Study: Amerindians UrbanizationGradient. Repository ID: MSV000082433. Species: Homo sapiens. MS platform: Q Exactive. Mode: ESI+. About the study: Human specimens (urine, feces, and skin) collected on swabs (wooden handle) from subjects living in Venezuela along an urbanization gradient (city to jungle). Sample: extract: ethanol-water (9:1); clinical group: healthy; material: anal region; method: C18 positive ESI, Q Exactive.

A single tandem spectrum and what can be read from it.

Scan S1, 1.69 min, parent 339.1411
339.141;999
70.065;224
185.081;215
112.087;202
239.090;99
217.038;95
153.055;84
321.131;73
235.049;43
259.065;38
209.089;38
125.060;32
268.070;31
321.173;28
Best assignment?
Precursor loses H2O to 321.131. By mass alone: 70.065 C4H8N+. No confident formula. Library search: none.
